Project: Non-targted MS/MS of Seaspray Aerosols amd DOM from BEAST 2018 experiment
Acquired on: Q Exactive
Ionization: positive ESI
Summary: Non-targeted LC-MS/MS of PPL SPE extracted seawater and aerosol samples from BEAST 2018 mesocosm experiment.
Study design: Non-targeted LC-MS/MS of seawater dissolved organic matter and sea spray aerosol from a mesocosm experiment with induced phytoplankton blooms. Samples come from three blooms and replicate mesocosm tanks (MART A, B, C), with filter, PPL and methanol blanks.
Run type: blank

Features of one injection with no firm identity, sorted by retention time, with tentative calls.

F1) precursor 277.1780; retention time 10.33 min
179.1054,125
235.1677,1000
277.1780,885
C17H25O3+; most likely C17H24O3 as [M+H]+. No structure assigned. Estimated probability 0.74.
Peak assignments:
277.1780: C17H25O3+ precursor
235.1677: C15H23O2+ (loss of C2H2O)
179.1054: C11H15O2+ (loss of C6H10O)
Candidates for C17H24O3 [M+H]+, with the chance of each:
(3,6-ditert-butyl-2-formylphenyl) acetate, CC(=O)Oc1c(C(C)(C)C)ccc(C(C)(C)C)c1C=O 0.09
(2,6-ditert-butyl-4-formylphenyl) acetate, CC(=O)Oc1c(C(C)(C)C)cc(C=O)cc1C(C)(C)C 0.04
CC(=O)OC=C1C=C(C(C)(C)C)C(=O)C(C(C)(C)C)=C1 0.03
not listed 0.84

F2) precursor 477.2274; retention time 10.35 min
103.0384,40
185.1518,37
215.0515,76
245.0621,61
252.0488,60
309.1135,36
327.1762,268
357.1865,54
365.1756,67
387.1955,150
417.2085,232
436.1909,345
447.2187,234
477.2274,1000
Best ion formula, uncertain: C20H38NaO11+. Estimated probability 0.66.
Peak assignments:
477.2274: C20H38NaO11+ precursor
447.2187: C19H36NaO10+ (loss of CH2O)
417.2085: C20H33O9+ (loss of H5NaO2)
387.1955: C17H32NaO8+ (loss of C3H6O3)
365.1756: C14H30NaO9+ (loss of C6H8O2)
357.1865: C16H30NaO7+ (loss of C4H8O4)
327.1762: C15H28NaO6+ (loss of C5H10O5)
309.1135: C10H22NaO9+ (loss of C10H16O2)
245.0621: C8H14NaO7+
215.0515: C7H12NaO6+
185.1518: C11H21O2+
103.0384: C4H7O3+

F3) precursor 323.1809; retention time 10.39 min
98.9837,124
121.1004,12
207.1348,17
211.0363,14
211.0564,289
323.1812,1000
Formula candidates: C16H28NaO5+, score 0.21. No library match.

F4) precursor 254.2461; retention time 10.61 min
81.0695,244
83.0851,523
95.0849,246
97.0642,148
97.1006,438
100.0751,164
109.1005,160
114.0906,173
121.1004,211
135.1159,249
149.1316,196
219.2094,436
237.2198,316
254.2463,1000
C16H32NO+; most likely C16H31NO as [M+H]+. No structure assigned. Likely class: Fatty Acyls. Estimated probability 0.74.
Peak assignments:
254.2463: C16H32NO+ precursor
237.2198: C16H29O+ (loss of NH3)
219.2094: C16H27+ (loss of H2O + NH3)
135.1159: C10H15+ (loss of C6H17NO)
121.1004: C9H13+ (loss of C7H19NO)
114.0906: C6H12NO+ (loss of C10H20)
109.1005: C8H13+ (loss of C8H19NO)
100.0751: C5H10NO+ (loss of C11H22)
97.1006: C7H13+ (loss of C9H19NO)
97.0642: C6H9O+ (loss of C10H23N)
95.0849: C7H11+ (loss of C9H21NO)
83.0851: C6H11+ (loss of C10H21NO)
81.0695: C6H9+ (loss of C10H23NO)

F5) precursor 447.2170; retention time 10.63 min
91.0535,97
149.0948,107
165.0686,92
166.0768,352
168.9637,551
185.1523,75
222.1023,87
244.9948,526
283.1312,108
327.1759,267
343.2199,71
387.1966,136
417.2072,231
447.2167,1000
Losses from the precursor: CH2O to 417.2072, C2H4O2 to 387.1966. Formula: undetermined. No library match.

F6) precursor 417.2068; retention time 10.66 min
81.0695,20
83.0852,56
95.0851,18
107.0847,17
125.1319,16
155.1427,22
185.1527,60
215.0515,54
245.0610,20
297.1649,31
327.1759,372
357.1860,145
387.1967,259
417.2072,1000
Losses from the precursor: CH2O to 387.1967, C2H4O2 to 357.1860. Formula candidates: C24H33O4S+, score 0.40. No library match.

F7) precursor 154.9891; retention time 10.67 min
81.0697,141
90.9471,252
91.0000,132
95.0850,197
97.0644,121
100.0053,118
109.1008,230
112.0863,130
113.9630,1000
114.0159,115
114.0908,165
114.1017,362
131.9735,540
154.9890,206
Reads as iron adduct ion (FeC4H7N2O+). Estimated probability 0.92.

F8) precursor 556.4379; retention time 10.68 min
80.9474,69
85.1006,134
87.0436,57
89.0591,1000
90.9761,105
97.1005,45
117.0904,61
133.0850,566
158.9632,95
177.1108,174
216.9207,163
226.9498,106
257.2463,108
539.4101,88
Tentatively Octaethylene glycol monododecyl ether, CCCCCCCCCCCCOCCOCCOCCOCCOCCOCCOCCOCCO or a related isomer (C28H58O9, [M+NH4]+). Likely class: Organooxygen compounds. Estimated probability 0.56.
Peak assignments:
257.2463: C16H33O2+
177.1108: C8H17O4+
133.0850: C6H13O3+
117.0904: C6H13O2+
97.1005: C7H13+
89.0591: C4H9O2+
87.0436: C4H7O2+
85.1006: C6H13+
Candidates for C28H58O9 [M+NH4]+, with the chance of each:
Octaethylene glycol monododecyl ether, CCCCCCCCCCCCOCCOCCOCCOCCOCCOCCOCCOCCO 0.56
not listed 0.44

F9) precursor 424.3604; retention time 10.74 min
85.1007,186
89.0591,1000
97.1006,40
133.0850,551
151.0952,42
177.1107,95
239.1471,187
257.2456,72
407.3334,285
[M+NH4]+ of C22H46O6; probably Laureth-5, CCCCCCCCCCCCOCCOCCOCCOCCOCCO or a near isomer. Estimated probability 0.82.
Peak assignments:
407.3334: C22H47O6+ (loss of NH3)
239.1471: C10H23O6+ (loss of C12H27N)
151.0952: C6H15O4+
97.1006: C7H13+
85.1007: C6H13+
Candidates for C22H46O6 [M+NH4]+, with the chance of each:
Laureth-5, CCCCCCCCCCCCOCCOCCOCCOCCOCCO 0.82
not listed 0.18

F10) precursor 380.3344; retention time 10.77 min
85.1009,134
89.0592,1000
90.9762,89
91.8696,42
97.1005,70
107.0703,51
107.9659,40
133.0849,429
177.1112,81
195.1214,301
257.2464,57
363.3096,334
[M+NH4]+ of C20H42O5; probably 3,6,9,12-Tetraoxatetracosan-1-ol, CCCCCCCCCCCCOCCOCCOCCOCCO or a near isomer. Estimated probability 0.82.
Peak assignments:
195.1214: C8H19O5+ (loss of C12H27N)
107.0703: C4H11O3+
97.1005: C7H13+
85.1009: C6H13+
Candidates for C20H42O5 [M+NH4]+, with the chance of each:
3,6,9,12-Tetraoxatetracosan-1-ol, CCCCCCCCCCCCOCCOCCOCCOCCO 0.82
not listed 0.18

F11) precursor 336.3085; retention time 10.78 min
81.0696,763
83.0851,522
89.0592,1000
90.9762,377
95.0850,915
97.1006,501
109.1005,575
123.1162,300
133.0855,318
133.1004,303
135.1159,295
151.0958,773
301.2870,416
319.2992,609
[M+NH4]+ of C18H38O4; probably Triethylene Glycol Monododecyl Ether, CCCCCCCCCCCCOCCOCCOCCO or a near isomer. Estimated probability 0.76.
Peak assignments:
151.0958: C6H15O4+ (loss of C12H27N)
135.1159: C10H15+
133.1004: C10H13+
123.1162: C9H15+
109.1005: C8H13+
97.1006: C7H13+
95.0850: C7H11+
83.0851: C6H11+
81.0696: C6H9+
Candidates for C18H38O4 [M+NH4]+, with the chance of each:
Triethylene Glycol Monododecyl Ether, CCCCCCCCCCCCOCCOCCOCCO 0.76
2-[2-[2-(3-methylundecoxy)ethoxy]ethoxy]ethanol, CCCCCCCCC(C)CCOCCOCCOCCO 0.03
not listed 0.21

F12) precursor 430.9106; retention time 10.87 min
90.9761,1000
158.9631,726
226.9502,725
Reads as salt cluster ion (C6H6O12Na7+). Estimated probability 0.84.

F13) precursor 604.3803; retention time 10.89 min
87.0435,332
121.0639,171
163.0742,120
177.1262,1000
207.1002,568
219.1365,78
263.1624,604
Likely Cc1cc(CCC(=O)OCCOCCOCCOC(=O)CCc2cc(C)c(O)c(C(C)(C)C)c2)cc(C(C)(C)C)c1O (C34H50O8, [M+NH4]+). Estimated probability 0.85.
Peak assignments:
263.1624: C16H23O3+ from *CCOC(=O)CCc1cc(C)c(O)c(C(C)(C)C)c1
219.1365: C14H19O2+ from *C(=O)CCc1cc(C)c(O)c(C(C)(C)C)c1
207.1002: C12H15O3+
177.1262: C12H17O+ from *Cc1cc(C)c(O)c(C(C)(C)C)c1
163.0742: C10H11O2+
121.0639: C8H9O+
87.0435: C4H7O2+
Candidates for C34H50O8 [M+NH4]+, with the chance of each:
Cc1cc(CCC(=O)OCCOCCOCCOC(=O)CCc2cc(C)c(O)c(C(C)(C)C)c2)cc(C(C)(C)C)c1O 0.85
not listed 0.15

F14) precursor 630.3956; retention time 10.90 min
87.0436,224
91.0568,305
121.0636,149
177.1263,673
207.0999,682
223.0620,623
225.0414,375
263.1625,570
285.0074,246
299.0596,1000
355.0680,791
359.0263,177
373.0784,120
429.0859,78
Best ion formula, uncertain: C36H56NO8+. Estimated probability 0.56.
Peak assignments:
263.1625: C16H23O3+
225.0414: C13H7NO3+•
223.0620: C14H9NO2+•
207.0999: C12H15O3+
177.1263: C12H17O+
121.0636: C8H9O+
87.0436: C4H7O2+

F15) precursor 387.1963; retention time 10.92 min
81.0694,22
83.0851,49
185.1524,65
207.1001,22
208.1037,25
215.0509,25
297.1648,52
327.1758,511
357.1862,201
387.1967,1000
Best ion formula, uncertain: C17H32NaO8+. Estimated probability 0.70.
Peak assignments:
387.1967: C17H32NaO8+ precursor
357.1862: C16H30NaO7+ (loss of CH2O)
327.1758: C15H28NaO6+ (loss of C2H4O2)
297.1648: C14H26NaO5+ (loss of C3H6O3)
215.0509: C7H12NaO6+ (loss of C10H20O2)
207.1001: C12H15O3+ (loss of C5H17NaO5)
185.1524: C11H21O2+
83.0851: C6H11+
81.0694: C6H9+

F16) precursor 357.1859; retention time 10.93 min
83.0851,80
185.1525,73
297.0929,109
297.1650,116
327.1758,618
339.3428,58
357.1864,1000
Best ion formula, uncertain: C16H30NaO7+. Estimated probability 0.62.
Peak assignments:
357.1864: C16H30NaO7+ precursor
327.1758: C15H28NaO6+ (loss of CH2O)
297.1650: C14H26NaO5+ (loss of C2H4O2)
185.1525: C11H21O2+ (loss of C5H9NaO5)
83.0851: C6H11+

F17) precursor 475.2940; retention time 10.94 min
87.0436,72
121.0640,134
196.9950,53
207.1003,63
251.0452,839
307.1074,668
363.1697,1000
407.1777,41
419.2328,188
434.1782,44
Tentatively bis(2,4-ditert-butylphenyl) hydrogen phosphate, CC(C)(C)c1ccc(OP(=O)(O)Oc2ccc(C(C)(C)C)cc2C(C)(C)C)c(C(C)(C)C)c1 (C28H43O4P, [M+H]+). Likely class: Organic phosphoric acids and derivatives. Estimated probability 0.58.
Peak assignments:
419.2328: C24H36O4P+ (loss of C4H8)
363.1697: C20H28O4P+ (loss of C8H16)
307.1074: C16H20O4P+ (loss of C12H24)
251.0452: C12H12O4P+
121.0640: C8H9O+
Candidates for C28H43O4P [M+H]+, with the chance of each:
bis(2,4-ditert-butylphenyl) hydrogen phosphate, CC(C)(C)c1ccc(OP(=O)(O)Oc2ccc(C(C)(C)C)cc2C(C)(C)C)c(C(C)(C)C)c1 0.58
not listed 0.42

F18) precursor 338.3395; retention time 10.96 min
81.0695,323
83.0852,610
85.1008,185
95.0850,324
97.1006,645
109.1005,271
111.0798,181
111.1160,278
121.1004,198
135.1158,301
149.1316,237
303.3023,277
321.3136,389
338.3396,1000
C22H44NO+; most likely C22H43NO as [M+H]+. No structure assigned. Likely class: Fatty Acyls. Estimated probability 0.97.
Peak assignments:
338.3396: C22H44NO+ precursor
321.3136: C22H41O+ (loss of NH3)
303.3023: C22H39+ (loss of H2O + NH3)
149.1316: C11H17+ (loss of C11H27NO)
135.1158: C10H15+
121.1004: C9H13+
111.1160: C8H15+
111.0798: C7H11O+
109.1005: C8H13+
97.1006: C7H13+
95.0850: C7H11+
85.1008: C6H13+
83.0852: C6H11+
81.0695: C6H9+

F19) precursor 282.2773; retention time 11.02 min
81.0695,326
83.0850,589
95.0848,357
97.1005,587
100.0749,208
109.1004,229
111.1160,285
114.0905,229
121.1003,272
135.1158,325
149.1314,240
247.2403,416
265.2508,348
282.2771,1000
Tentatively the lipid FA 18:1 amide (C18H35NO, [M+H]+). Estimated probability 0.52.
Peak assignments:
282.2771: C18H36NO+ precursor
265.2508: C18H33O+ (loss of NH3)
247.2403: C18H31+ (loss of H2O + NH3)
149.1314: C11H17+ (loss of C7H19NO)
135.1158: C10H15+ (loss of C8H21NO)
121.1003: C9H13+ (loss of C9H23NO)
114.0905: C6H12NO+ (loss of C12H24)
111.1160: C8H15+ (loss of C10H21NO)
109.1004: C8H13+ (loss of C10H23NO)
100.0749: C5H10NO+ (loss of C13H26)
97.1005: C7H13+ (loss of C11H23NO)
95.0848: C7H11+ (loss of C11H25NO)
83.0850: C6H11+ (loss of C12H25NO)
81.0695: C6H9+

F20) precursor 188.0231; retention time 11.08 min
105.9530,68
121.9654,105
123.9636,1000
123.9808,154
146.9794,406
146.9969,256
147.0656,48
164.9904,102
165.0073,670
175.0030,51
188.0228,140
Reads as iron adduct ion (FeC5H12N2O2+). Estimated probability 0.81.

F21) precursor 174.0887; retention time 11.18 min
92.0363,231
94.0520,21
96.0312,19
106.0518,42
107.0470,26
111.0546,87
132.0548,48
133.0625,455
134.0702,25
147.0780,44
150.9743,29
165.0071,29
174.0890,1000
Formula: undetermined. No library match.

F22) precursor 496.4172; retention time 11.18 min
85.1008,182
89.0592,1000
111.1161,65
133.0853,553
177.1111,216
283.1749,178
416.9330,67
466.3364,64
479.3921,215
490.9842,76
Tentatively 3,6,9,12,15,18-Hexaoxadotriacontan-1-ol, CCCCCCCCCCCCCCOCCOCCOCCOCCOCCOCCO or a related isomer (C26H54O7, [M+NH4]+). Likely class: Organooxygen compounds. Estimated probability 0.56.
Peak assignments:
479.3921: C26H55O7+ (loss of NH3)
111.1161: C8H15+
85.1008: C6H13+
Candidates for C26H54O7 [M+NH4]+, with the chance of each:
3,6,9,12,15,18-Hexaoxadotriacontan-1-ol, CCCCCCCCCCCCCCOCCOCCOCCOCCOCCOCCO 0.56
not listed 0.44

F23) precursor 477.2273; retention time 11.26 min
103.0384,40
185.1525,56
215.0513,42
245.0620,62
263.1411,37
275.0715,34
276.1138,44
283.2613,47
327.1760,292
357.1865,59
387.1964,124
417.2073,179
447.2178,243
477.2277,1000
Best ion formula, uncertain: C20H38NaO11+. Estimated probability 0.66.
Peak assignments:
477.2277: C20H38NaO11+ precursor
447.2178: C19H36NaO10+ (loss of CH2O)
417.2073: C18H34NaO9+ (loss of C2H4O2)
387.1964: C17H32NaO8+ (loss of C3H6O3)
357.1865: C16H30NaO7+ (loss of C4H8O4)
327.1760: C15H28NaO6+ (loss of C5H10O5)
275.0715: C9H16NaO8+
245.0620: C8H14NaO7+
215.0513: C7H12NaO6+
185.1525: C11H21O2+
103.0384: C4H7O3+

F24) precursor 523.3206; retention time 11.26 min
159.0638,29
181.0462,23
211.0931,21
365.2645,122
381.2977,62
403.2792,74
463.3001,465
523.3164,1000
Losses from the precursor: C2H4O2 to 463.3001. Formula candidates: C27H48NaO8+, score 0.32. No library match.

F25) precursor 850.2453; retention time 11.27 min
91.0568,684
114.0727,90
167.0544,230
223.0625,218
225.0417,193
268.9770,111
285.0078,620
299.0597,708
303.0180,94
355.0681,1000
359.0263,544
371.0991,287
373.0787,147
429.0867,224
Likely siloxane background ion. Estimated probability 0.95.

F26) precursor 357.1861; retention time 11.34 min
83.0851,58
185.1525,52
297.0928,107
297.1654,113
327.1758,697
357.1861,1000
Best ion formula, uncertain: C16H30NaO7+. Estimated probability 0.62.
Peak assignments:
357.1861: C16H30NaO7+ precursor
327.1758: C15H28NaO6+ (loss of CH2O)
297.1654: C14H26NaO5+ (loss of C2H4O2)
185.1525: C11H21O2+ (loss of C5H9NaO5)
83.0851: C6H11+

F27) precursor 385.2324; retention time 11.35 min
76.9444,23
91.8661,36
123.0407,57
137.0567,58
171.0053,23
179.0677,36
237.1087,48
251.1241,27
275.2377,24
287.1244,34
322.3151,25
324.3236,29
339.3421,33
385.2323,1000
Best ion formula, uncertain: C22H34NaO4+. Estimated probability 0.79.
Peak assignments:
385.2323: C22H34NaO4+ precursor
287.1244: C15H20NaO4+ (loss of C7H14)
251.1241: C12H20NaO4+ (loss of C10H14)
237.1087: C11H18NaO4+ (loss of C11H16)
179.0677: C8H12NaO3+
137.0567: C6H10NaO2+
123.0407: C5H8NaO2+
Candidates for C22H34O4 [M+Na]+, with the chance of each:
Diisoheptyl phthalate, CC(C)CCCCOC(=O)c1ccccc1C(=O)OCCCCC(C)C 0.13
Diheptyl phthalate, CCCCCCCOC(=O)c1ccccc1C(=O)OCCCCCCC 0.05
not listed 0.82

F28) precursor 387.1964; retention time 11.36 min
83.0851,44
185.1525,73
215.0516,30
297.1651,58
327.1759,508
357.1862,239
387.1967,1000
Best ion formula, uncertain: C17H32NaO8+. Estimated probability 0.70.
Peak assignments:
387.1967: C17H32NaO8+ precursor
357.1862: C16H30NaO7+ (loss of CH2O)
327.1759: C15H28NaO6+ (loss of C2H4O2)
297.1651: C14H26NaO5+ (loss of C3H6O3)
215.0516: C7H12NaO6+ (loss of C10H20O2)
185.1525: C11H21O2+
83.0851: C6H11+

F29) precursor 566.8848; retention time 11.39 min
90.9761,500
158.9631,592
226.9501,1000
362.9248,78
Likely inorganic or metal-containing ion. Estimated probability 0.80.
